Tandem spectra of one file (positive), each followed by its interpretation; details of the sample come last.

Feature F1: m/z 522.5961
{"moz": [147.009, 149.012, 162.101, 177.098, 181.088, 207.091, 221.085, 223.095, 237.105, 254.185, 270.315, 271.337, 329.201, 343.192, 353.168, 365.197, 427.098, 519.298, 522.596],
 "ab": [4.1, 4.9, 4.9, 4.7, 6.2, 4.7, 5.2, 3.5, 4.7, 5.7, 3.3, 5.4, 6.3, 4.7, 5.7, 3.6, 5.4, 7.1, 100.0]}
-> Ion formula probably C36H76N+. This scan alone may not settle the call. Retention 585 s.

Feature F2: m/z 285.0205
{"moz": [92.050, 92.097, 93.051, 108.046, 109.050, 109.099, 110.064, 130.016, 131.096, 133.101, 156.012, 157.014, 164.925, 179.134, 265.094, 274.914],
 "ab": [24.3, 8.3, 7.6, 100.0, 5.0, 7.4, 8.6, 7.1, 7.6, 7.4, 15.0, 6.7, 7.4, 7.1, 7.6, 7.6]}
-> Ion formula C10H10ClN4O2S+; adduct and structure open. This scan alone may not settle the call. Retention 163 s.

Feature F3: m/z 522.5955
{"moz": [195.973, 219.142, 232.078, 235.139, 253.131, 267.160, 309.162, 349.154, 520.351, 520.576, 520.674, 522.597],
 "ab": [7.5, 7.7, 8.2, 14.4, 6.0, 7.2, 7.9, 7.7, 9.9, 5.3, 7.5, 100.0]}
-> Ion formula probably C36H76N+. Retention 518 s.

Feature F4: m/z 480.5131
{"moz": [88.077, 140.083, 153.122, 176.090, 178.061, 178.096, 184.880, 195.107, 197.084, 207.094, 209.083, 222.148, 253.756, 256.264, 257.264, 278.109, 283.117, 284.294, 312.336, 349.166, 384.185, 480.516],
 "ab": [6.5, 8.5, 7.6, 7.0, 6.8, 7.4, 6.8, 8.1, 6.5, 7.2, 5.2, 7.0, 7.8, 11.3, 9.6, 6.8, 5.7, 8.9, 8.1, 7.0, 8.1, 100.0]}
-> Ion formula probably C32H66NO+. Retention 524 s.

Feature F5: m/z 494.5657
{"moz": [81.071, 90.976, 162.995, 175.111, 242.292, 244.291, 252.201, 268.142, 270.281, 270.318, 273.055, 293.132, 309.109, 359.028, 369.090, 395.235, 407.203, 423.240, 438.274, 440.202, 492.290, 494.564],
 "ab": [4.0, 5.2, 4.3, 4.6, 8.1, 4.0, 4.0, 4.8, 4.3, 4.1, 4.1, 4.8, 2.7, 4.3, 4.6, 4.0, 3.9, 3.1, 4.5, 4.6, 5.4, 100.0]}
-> Ion formula probably C34H72N+. This scan alone may not settle the call. Retention 567 s.

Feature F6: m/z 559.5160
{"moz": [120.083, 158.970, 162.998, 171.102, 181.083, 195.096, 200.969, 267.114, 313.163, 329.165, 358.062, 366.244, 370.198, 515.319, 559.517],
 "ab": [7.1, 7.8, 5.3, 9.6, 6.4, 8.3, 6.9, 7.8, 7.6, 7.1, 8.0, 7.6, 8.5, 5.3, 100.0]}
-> Ion formula C34H68N2NaO2+; adduct and structure open. This ion alone may not settle the call. Retention 516 s.

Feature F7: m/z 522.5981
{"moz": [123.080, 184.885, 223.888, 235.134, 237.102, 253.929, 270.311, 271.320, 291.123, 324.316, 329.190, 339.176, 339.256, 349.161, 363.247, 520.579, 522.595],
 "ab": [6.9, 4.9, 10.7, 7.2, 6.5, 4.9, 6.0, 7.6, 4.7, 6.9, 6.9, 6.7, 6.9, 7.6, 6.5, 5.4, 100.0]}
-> Ion formula C36H76N+; adduct and structure open. This scan alone may not settle the call. Retention 548 s.

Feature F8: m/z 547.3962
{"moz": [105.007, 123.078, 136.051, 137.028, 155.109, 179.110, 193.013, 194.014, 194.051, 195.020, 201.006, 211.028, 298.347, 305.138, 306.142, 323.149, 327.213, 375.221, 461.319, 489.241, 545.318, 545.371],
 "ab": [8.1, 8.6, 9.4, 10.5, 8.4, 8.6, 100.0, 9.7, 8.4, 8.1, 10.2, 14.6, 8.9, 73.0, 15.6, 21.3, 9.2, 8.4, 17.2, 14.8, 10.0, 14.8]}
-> Ion C33H55O6+, likely [M+H]+ of C33H54O6; structure open. This scan alone may not settle the call. Estimated probability 0.77. Retention 576 s.
Chance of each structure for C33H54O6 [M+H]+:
  25% trioctyl benzene-1,2,4-tricarboxylate, CCCCCCCCOC(=O)c1ccc(C(=O)OCCCCCCCC)c(C(=O)OCCCCCCCC)c1
  24% Tris(2-ethylhexyl)trimellitate, CCCCC(CC)COC(=O)c1ccc(C(=O)OCC(CC)CCCC)c(C(=O)OCC(CC)CCCC)c1
  3% tris(6-methylheptyl) benzene-1,2,4-tricarboxylate, CC(C)CCCCCOC(=O)c1ccc(C(=O)OCCCCCC(C)C)c(C(=O)OCCCCCC(C)C)c1
  48% not listed
Peak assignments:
  193.013 = C9H5O5+
  305.138 = C17H21O5+
  323.149 = C17H23O6+

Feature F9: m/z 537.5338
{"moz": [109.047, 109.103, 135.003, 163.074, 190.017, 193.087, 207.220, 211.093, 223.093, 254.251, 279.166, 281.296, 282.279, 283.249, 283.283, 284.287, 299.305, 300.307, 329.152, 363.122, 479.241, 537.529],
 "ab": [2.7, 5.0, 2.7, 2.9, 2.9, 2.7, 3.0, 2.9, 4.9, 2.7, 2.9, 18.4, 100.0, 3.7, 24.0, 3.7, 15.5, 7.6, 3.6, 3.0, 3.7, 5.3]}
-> Ion formula probably C34H69N2O2+. This scan alone may not settle the call. Estimated probability 0.69. Retention 518 s.
Chance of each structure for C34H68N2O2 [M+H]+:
  25% N-[2-(hexadecanoylamino)ethyl]hexadecanamide, CCCCCCCCCCCCCCCC(=O)NCCNC(=O)CCCCCCCCCCCCCCC
  3% 2-hexyl-N-[2-(2-hexyldecanoylamino)ethyl]decanamide, CCCCCCCCC(CCCCCC)C(=O)NCCNC(=O)C(CCCCCC)CCCCCCCC
  72% not listed
Peak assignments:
  281.296 = C18H37N2+
  282.279 = C18H36NO+
  299.305 = C18H39N2O+
  537.529 = C34H69N2O2+ precursor

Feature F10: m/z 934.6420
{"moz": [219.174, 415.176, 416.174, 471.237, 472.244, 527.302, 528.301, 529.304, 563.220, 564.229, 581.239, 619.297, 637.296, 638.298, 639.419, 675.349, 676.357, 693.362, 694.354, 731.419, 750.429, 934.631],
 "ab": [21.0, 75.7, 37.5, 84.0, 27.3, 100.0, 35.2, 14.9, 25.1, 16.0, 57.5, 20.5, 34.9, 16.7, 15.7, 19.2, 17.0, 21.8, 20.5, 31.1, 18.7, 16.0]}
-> Ion formula probably C56H88NO10+. This scan alone may not settle the call. Estimated probability 0.86. Retention 516 s.
Peak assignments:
  219.174 = C15H23O+
  415.176 = C23H27O7+
  471.237 = C27H35O7+
  472.244 = C27H36O7+•
  527.302 = C31H43O7+
  581.239 = C32H37O10+
  676.357 = C40H52O9+•
  693.362 = C40H53O10+
  694.354 = C39H52NO10+
  934.631 = C56H88NO10+ precursor

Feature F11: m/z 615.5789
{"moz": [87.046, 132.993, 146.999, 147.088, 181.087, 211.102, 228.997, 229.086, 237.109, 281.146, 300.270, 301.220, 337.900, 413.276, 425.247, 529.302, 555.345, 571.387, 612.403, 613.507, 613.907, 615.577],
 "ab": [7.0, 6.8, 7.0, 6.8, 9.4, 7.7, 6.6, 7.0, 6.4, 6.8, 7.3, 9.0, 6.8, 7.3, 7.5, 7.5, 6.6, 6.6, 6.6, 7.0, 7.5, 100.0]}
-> Ion formula probably C38H76N2NaO2+. This ion alone may not settle the call. Retention 536 s.

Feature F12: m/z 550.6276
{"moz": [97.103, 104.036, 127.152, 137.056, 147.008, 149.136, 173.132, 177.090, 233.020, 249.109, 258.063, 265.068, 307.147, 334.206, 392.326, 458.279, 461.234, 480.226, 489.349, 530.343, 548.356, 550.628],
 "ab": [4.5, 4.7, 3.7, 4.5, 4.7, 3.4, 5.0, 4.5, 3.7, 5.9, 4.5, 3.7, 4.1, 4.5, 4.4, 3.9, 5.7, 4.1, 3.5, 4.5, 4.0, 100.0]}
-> Ion formula probably C38H80N+. Retention 588 s.

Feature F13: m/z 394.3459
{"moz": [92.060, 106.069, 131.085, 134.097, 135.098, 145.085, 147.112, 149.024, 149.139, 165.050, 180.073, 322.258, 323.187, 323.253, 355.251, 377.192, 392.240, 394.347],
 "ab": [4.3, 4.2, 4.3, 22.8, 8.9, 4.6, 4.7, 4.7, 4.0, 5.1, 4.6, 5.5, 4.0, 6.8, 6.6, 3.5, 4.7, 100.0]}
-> [M+H]+ of C28H43N; best candidate, uncertain: DODPA, CC(C)(C)CC(C)(C)c1ccc(Nc2ccc(C(C)(C)CC(C)(C)C)cc2)cc1. Retention 534 s.

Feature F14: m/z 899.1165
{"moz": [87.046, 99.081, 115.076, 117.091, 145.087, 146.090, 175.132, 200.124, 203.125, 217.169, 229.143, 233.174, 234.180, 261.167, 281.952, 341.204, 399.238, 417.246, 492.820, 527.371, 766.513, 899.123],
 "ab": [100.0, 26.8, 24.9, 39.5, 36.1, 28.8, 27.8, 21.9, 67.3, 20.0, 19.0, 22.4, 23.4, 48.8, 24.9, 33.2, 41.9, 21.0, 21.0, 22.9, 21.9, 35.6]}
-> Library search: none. No formula scored well. Fragments with one fitting formula: 117.091 C6H13O2+, 115.076 C6H11O2+, 99.081 C6H11O+. Retention 551 s.

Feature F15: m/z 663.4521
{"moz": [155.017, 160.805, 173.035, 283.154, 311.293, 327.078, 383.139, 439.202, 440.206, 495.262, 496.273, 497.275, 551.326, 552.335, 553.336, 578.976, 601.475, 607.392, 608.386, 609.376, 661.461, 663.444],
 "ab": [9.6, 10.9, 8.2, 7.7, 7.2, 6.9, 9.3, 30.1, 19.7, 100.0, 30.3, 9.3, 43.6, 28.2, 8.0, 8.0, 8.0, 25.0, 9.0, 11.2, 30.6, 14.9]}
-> Likely Tris(2,4-di-tert-butylphenyl)phosphate, CC(C)(C)c1ccc(OP(=O)(Oc2ccc(C(C)(C)C)cc2C(C)(C)C)Oc2ccc(C(C)(C)C)cc2C(C)(C)C)c(C(C)(C)C)c1 (C42H63O4P, [M+H]+). Retention 500 s.

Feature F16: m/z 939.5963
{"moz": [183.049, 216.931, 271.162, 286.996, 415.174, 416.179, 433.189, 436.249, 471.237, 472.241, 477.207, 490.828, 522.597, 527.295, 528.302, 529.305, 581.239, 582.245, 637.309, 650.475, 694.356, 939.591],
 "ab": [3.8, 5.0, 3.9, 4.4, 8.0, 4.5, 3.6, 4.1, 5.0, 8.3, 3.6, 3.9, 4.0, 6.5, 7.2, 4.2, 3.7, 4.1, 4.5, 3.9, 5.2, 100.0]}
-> [M+Na]+ of C56H84O10; best candidate, uncertain: CC(C)(C)c1cc(CCC(=O)OCC(CO)(COC(=O)CCc2cc(C(C)(C)C)c(O)c(C(C)(C)C)c2)COC(=O)CCc2cc(C(C)(C)C)c(O)c(C(C)(C)C)c2)cc(C(C)(C)C)c1O. This ion alone may not settle the call. Estimated probability 0.64. Retention 516 s.
Peak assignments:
  527.295 = C29H44NaO7+
  529.305 = C36H42NaO2+
  939.591 = C56H84NaO10+ precursor

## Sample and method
Organism or sample type: Homo sapiens
Instrument: maXis
Material: axilla skin swab
Method: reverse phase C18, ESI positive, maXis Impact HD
Time: clinic visit
Side: Left
Extract: methanol 100%
Clinical group: transplant recipients, chronic illness
Treatment: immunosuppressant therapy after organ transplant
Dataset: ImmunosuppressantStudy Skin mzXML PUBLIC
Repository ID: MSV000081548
